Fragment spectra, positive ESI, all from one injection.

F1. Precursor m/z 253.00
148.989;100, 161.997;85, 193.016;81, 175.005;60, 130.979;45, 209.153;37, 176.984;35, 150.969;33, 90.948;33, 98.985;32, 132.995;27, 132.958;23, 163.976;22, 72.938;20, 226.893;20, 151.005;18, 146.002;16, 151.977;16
Reads as iron adduct ion (FeC7H12NO4Na+). Observed at 611 s.

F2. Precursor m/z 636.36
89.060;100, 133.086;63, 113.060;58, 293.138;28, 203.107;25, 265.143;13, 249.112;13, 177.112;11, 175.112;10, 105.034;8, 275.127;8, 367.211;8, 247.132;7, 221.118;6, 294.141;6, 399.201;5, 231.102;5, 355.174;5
Small ions: 113.060 C6H9O2+, 89.060 C4H9O2+. Commonly read as 89.060 (polyethylene glycol unit), though other structures fit. Observed at 612 s.

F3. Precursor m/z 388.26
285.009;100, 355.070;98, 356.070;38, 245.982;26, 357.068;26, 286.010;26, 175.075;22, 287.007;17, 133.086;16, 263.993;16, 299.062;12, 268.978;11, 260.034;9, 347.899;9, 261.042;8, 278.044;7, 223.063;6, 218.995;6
Reads as siloxane background ion. Observed at 612 s.

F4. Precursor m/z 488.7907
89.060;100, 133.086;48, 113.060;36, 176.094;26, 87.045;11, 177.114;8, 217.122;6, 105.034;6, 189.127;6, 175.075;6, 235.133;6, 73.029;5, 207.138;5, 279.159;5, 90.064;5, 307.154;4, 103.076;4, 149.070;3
Small ions: 113.060 C6H9O2+, 89.060 C4H9O2+, 87.045 C4H7O2+, 73.029 C3H5O2+. Commonly read as 89.060 (polyethylene glycol unit), though other structures fit. Observed at 612 s.

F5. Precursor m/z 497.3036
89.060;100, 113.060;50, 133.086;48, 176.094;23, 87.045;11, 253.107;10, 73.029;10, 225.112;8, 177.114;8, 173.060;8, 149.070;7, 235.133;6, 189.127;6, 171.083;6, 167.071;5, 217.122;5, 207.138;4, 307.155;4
Small ions: 133.086 C6H13O3+, 113.060 C6H9O2+, 89.060 C4H9O2+, 87.045 C4H7O2+, 73.029 C3H5O2+. Commonly read as 133.086 (polyethylene glycol unit), 89.060 (polyethylene glycol unit), though other structures fit. Observed at 612 s.

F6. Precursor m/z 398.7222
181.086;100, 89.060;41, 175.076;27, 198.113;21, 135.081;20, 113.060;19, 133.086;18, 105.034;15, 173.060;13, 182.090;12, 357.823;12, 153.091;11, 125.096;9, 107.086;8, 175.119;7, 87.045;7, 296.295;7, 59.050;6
Small ions: 135.081 C9H11O+, 133.086 C6H13O3+, 125.096 C8H13O+, 113.060 C6H9O2+, 107.086 C8H11+, 89.060 C4H9O2+, 87.045 C4H7O2+, 59.050 C3H7O+. Commonly read as 133.086 (polyethylene glycol unit), 89.060 (polyethylene glycol unit), though other structures fit. Observed at 613 s.

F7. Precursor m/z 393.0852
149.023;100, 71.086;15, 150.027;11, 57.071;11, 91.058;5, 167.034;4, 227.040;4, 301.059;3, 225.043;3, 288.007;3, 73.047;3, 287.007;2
Small ions: 71.086 C5H11+, 57.071 C4H9+. Observed at 613 s.

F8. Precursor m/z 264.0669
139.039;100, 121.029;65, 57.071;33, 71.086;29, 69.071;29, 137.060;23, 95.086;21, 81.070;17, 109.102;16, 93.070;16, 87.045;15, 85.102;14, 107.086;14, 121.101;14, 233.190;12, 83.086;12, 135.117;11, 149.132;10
Small ions: 87.045 C4H7O2+, 85.102 C6H13+, 83.086 C6H11+, 81.070 C6H9+, 71.086 C5H11+, 69.071 C5H9+, 57.071 C4H9+. Observed at 614 s.

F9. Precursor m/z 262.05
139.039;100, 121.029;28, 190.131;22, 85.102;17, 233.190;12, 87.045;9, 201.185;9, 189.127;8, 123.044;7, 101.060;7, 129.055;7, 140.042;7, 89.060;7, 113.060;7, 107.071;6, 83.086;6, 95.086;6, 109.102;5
Small ions: 129.055 C6H9O3+, 123.044 C7H7O2+, 113.060 C6H9O2+, 107.071 C4H11O3+, 101.060 C5H9O2+, 95.086 C7H11+, 89.060 C4H9O2+, 87.045 C4H7O2+, 83.086 C6H11+. Observed at 614 s.

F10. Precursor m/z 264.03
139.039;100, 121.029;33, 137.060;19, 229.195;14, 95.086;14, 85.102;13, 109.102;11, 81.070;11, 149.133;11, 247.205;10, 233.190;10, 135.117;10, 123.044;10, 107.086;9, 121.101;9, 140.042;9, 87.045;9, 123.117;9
Small ions: 87.045 C4H7O2+. Observed at 615 s.

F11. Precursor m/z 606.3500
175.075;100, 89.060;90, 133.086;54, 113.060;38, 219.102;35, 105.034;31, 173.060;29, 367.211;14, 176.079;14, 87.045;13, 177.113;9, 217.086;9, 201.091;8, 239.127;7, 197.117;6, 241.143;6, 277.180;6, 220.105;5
Small ions: 113.060 C6H9O2+, 89.060 C4H9O2+, 87.045 C4H7O2+. Commonly read as 89.060 (polyethylene glycol unit), though other structures fit. Observed at 616 s.

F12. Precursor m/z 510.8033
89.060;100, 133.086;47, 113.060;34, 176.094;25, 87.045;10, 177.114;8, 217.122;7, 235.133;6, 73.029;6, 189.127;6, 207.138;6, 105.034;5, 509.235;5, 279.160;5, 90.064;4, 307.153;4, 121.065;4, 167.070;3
Small ions: 113.060 C6H9O2+, 89.060 C4H9O2+, 87.045 C4H7O2+, 73.029 C3H5O2+. Commonly read as 89.060 (polyethylene glycol unit), though other structures fit. Observed at 616 s.

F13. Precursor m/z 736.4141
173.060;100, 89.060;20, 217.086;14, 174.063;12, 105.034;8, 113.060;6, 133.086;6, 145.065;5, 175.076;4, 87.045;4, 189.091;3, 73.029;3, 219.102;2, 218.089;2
Small ions: 113.060 C6H9O2+, 89.060 C4H9O2+. Commonly read as 89.060 (polyethylene glycol unit), though other structures fit. Observed at 616 s.

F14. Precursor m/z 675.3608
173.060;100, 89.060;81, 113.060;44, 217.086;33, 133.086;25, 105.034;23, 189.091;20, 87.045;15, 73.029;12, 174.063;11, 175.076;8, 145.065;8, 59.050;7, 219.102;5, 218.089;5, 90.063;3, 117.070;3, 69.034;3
Small ions: 113.060 C6H9O2+, 89.060 C4H9O2+, 87.045 C4H7O2+, 73.029 C3H5O2+, 59.050 C3H7O+. Commonly read as 89.060 (polyethylene glycol unit), though other structures fit. Observed at 617 s.

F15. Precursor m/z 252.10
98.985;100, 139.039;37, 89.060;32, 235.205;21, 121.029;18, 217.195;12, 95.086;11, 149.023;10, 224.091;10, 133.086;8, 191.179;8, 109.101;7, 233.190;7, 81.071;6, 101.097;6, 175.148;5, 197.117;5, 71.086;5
Small ions: 109.101 C8H13+, 101.097 C6H13O+, 95.086 C7H11+, 89.060 C4H9O2+, 81.071 C6H9+. Commonly read as 89.060 (polyethylene glycol unit), though other structures fit. Observed at 618 s.

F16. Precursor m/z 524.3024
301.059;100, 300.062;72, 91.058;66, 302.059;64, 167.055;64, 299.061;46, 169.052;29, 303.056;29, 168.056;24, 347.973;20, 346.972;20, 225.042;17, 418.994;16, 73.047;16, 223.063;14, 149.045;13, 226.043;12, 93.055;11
Small ions: 169.052 C9H5N4+, 149.045 C5H9O5+, 93.055 C3H9O3+. Observed at 618 s.

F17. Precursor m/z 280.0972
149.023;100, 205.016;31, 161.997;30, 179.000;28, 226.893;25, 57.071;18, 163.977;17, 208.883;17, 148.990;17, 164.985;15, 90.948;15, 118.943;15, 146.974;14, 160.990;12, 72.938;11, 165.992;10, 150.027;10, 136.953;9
Reads as metal adduct ion. Observed at 619 s.

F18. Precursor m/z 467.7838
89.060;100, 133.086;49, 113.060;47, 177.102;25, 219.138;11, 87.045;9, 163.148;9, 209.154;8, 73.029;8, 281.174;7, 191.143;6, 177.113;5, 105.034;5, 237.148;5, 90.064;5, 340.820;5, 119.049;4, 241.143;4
Small ions: 133.086 C6H13O3+, 113.060 C6H9O2+, 89.060 C4H9O2+, 87.045 C4H7O2+, 73.029 C3H5O2+. Commonly read as 133.086 (polyethylene glycol unit), 89.060 (polyethylene glycol unit), though other structures fit. Observed at 619 s.

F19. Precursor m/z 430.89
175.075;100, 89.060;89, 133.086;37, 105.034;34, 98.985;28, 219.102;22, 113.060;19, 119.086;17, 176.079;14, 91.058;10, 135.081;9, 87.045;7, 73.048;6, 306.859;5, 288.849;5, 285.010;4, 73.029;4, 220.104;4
Small ions: 119.086 C9H11+, 113.060 C6H9O2+, 89.060 C4H9O2+, 87.045 C4H7O2+. Commonly read as 89.060 (polyethylene glycol unit), though other structures fit. Observed at 620 s.

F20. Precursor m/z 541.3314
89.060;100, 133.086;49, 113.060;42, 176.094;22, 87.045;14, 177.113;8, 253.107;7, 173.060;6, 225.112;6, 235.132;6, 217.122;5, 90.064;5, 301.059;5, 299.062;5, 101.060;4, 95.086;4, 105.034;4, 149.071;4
Small ions: 113.060 C6H9O2+, 89.060 C4H9O2+, 87.045 C4H7O2+. Commonly read as 89.060 (polyethylene glycol unit), though other structures fit. Observed at 620 s.

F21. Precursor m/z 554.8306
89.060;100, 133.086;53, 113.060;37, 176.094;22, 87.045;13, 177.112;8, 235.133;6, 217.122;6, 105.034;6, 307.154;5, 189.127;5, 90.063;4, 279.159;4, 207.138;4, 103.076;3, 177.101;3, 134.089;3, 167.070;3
Small ions: 113.060 C6H9O2+, 89.060 C4H9O2+, 87.045 C4H7O2+. Commonly read as 89.060 (polyethylene glycol unit), though other structures fit. Observed at 621 s.

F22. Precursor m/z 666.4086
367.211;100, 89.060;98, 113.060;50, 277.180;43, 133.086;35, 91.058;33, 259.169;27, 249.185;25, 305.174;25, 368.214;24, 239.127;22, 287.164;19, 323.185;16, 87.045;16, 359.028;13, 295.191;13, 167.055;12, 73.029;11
Small ions: 113.060 C6H9O2+, 89.060 C4H9O2+, 87.045 C4H7O2+, 73.029 C3H5O2+. Commonly read as 89.060 (polyethylene glycol unit), though other structures fit. Observed at 621 s.

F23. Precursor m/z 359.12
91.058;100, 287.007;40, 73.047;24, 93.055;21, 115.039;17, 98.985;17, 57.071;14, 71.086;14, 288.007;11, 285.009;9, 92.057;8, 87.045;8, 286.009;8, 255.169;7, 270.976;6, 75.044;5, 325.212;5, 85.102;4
Small ions: 115.039 C5H7O3+, 93.055 C3H9O3+, 87.045 C4H7O2+, 75.044 C3H7O2+, 71.086 C5H11+, 57.071 C4H9+. Observed at 622 s.

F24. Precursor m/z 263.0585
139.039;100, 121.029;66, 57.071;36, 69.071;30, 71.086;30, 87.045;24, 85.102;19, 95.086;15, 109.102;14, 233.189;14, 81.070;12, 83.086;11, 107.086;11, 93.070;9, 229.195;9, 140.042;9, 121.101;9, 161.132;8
Small ions: 121.101 C9H13+, 109.102 C8H13+, 107.086 C8H11+, 95.086 C7H11+, 93.070 C7H9+, 87.045 C4H7O2+, 85.102 C6H13+, 83.086 C6H11+, 81.070 C6H9+, 71.086 C5H11+, 69.071 C5H9+, 57.071 C4H9+. Observed at 622 s.

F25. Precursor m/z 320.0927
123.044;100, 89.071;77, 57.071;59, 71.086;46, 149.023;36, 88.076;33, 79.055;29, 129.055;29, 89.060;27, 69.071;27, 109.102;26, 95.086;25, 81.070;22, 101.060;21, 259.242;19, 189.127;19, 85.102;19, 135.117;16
Small ions: 129.055 C6H9O3+, 123.044 C7H7O2+, 109.102 C8H13+, 101.060 C5H9O2+, 95.086 C7H11+, 89.071 C3H9N2O+, 89.060 C4H9O2+, 88.076 C4H10NO+, 85.102 C6H13+, 81.070 C6H9+, 79.055 C6H7+, 71.086 C5H11+, 69.071 C5H9+, 57.071 C4H9+. Commonly read as 89.060 (polyethylene glycol unit), though other structures fit. Observed at 622 s.

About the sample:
Species: Theonella swinhoei
Instrument: Q Exactive
Preparation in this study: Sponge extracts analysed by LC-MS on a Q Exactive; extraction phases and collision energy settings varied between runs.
Title: Theonella swinhoei (white chemotype)
